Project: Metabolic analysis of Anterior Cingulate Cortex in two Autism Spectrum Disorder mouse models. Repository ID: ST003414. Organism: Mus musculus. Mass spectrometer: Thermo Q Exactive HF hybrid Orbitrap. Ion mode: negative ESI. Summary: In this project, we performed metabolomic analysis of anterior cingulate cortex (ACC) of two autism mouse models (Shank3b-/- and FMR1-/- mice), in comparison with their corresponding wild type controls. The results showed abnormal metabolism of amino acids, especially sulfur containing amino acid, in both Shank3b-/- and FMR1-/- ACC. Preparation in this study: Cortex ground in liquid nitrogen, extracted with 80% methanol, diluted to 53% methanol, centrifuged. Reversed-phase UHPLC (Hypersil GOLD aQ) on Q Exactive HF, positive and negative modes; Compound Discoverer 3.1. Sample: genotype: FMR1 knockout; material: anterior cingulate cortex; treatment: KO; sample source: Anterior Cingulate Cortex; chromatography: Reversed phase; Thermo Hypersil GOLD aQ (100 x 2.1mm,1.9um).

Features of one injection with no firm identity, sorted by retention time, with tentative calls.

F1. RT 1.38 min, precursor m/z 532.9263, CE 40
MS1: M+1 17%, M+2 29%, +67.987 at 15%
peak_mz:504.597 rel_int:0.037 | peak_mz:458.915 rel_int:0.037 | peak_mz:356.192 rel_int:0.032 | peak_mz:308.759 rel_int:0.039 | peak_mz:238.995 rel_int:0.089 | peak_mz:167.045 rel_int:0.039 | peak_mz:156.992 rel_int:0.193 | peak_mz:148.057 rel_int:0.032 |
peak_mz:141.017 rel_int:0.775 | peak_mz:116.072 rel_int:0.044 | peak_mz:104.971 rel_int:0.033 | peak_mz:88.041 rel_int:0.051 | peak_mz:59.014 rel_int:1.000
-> Unassigned.

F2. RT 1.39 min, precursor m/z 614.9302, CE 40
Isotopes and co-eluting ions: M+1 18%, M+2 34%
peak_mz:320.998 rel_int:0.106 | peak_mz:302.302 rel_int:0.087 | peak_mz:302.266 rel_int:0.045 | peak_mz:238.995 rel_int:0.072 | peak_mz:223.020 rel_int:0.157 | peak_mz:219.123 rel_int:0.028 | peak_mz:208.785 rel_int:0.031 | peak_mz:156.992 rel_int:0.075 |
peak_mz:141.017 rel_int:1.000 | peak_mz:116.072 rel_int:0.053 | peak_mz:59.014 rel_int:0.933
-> Unassigned.

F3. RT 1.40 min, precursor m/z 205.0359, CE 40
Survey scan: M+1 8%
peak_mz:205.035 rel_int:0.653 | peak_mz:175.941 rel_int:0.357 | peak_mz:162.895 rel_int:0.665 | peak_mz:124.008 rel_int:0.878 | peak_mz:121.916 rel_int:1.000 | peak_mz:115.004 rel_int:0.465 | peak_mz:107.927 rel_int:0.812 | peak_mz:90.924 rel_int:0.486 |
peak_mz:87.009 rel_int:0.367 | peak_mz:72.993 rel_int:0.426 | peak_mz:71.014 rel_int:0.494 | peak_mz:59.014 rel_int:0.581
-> Ion C7H9O7-, likely [M-H]- of C7H10O7; structure open. Some main peaks are unassigned, so the spectrum may be mixed.

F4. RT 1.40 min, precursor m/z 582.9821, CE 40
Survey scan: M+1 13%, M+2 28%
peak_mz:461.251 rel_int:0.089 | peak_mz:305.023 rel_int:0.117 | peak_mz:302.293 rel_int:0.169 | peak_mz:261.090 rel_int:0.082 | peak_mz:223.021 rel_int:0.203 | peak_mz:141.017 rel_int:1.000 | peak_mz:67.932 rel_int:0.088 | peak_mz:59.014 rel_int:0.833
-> Likely salt cluster ion: C12H21O16PNa4K-. Estimated probability 0.52.

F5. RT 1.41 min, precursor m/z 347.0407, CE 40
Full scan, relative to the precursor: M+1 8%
peak_mz:347.041 rel_int:0.284 ann:C10H12N4O8P- precursor | peak_mz:247.268 rel_int:0.075 | peak_mz:211.002 rel_int:0.181 ann:C5H8O7P- | peak_mz:151.002 rel_int:0.113 | peak_mz:135.031 rel_int:0.130 ann:C5H3N4O- | peak_mz:96.970 rel_int:0.166 ann:H2O4P- dihydrogen phosphate | peak_mz:89.918 rel_int:0.082 | peak_mz:78.959 rel_int:1.000 ann:O3P- metaphosphate |
peak_mz:59.014 rel_int:0.097 ann:C2H3O2-
-> Likely Inosine-5'-monophosphate, O=c1nc[nH]c2c1ncn2C1OC(COP(=O)(O)O)C(O)C1O (C10H13N4O8P, [M-H]-). Class: Purine nucleotides. Estimated probability 0.89.
Ranked candidates for C10H13N4O8P [M-H]-: Inosine-5'-monophosphate, O=c1nc[nH]c2c1ncn2C1OC(COP(=O)(O)O)C(O)C1O, p=0.89; none of these, p=0.11

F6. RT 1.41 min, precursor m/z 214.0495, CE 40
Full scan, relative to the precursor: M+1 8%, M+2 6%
peak_mz:169.919 rel_int:0.013 | peak_mz:144.009 rel_int:0.012 | peak_mz:117.075 rel_int:0.016 | peak_mz:116.929 rel_int:0.016 | peak_mz:116.072 rel_int:1.000 ann:C5H10NO2- | peak_mz:116.052 rel_int:0.013 | peak_mz:88.041 rel_int:0.047 ann:C3H6NO2- | peak_mz:78.959 rel_int:0.066 ann:O3P- |
peak_mz:59.014 rel_int:0.031
-> Ion C5H13NO6P-, likely [M+HCOO]- of C4H12NO4P; structure open. Class: Organic phosphoric acids and derivatives. This ion alone may not settle the call. Estimated probability 0.89.

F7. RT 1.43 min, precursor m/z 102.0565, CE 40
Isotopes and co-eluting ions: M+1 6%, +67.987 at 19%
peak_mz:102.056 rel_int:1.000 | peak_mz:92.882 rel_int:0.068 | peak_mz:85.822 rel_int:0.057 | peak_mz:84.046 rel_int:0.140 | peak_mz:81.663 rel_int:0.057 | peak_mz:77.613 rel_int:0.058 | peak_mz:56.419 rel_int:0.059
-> Composition C4H8NO2-; not identified further. This scan alone may not settle the call.

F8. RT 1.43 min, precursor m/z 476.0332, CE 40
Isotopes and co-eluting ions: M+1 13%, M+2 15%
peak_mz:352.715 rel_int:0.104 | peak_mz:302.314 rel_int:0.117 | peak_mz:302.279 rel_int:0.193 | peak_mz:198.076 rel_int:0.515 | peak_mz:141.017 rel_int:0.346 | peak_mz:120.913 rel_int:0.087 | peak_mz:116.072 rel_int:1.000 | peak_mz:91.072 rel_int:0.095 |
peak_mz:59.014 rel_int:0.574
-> No annotation.

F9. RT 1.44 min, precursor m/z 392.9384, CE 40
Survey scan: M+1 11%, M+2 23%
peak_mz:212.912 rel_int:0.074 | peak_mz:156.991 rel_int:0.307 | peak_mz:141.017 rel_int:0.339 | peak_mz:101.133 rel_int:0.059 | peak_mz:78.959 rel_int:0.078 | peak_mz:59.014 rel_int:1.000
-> Likely salt cluster ion: C6H13O11PNaK2-. Estimated probability 0.94.

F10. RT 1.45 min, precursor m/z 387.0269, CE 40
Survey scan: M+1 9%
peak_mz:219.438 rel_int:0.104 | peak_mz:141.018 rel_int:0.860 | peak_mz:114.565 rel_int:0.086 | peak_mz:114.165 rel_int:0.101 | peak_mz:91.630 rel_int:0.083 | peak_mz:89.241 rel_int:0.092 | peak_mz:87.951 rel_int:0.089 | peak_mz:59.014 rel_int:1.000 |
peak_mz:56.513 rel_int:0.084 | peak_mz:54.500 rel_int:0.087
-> Likely salt cluster ion: C10H15O10Na4-. This scan alone may not settle the call. Estimated probability 0.83.

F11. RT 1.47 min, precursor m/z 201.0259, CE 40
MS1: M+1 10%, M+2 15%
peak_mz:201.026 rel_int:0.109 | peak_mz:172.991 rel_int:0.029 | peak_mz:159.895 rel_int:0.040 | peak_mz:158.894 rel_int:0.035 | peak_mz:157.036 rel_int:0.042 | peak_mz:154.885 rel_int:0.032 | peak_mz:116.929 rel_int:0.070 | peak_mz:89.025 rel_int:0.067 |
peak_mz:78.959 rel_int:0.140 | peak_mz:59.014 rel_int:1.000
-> No annotation.

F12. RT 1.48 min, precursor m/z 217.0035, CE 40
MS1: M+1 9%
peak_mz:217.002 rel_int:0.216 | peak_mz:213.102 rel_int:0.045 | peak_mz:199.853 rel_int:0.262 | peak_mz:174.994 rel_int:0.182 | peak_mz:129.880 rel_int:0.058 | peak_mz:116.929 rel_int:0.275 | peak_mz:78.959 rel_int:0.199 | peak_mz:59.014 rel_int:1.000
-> Mass differences fit C2H2O to 174.994. Candidate ion formulas, none certain: C4H11O6P2- (score 0.15, explains 56%).

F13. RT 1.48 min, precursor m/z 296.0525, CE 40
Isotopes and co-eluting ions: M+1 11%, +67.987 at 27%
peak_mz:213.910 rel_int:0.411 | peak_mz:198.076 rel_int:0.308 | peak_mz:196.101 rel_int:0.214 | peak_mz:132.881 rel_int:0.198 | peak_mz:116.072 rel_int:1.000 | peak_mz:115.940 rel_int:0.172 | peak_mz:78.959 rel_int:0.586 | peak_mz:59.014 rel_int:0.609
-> Mass differences fit H3PO4 to 198.076.

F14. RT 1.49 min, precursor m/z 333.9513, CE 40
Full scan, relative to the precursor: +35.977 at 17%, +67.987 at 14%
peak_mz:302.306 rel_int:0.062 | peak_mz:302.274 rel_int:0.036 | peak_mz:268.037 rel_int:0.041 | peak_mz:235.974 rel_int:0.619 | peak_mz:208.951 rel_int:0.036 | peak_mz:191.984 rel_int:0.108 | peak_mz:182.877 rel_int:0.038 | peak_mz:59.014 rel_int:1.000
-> Likely salt cluster ion: C6H11NO8PK2-. Estimated probability 0.95.

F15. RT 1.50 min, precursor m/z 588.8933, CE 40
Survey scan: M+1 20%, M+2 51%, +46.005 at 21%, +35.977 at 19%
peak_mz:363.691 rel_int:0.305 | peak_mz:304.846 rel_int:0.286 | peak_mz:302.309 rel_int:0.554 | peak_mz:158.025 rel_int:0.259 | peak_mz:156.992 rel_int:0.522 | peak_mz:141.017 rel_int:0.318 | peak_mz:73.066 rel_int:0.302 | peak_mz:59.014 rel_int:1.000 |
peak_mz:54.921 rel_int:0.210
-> No annotation.
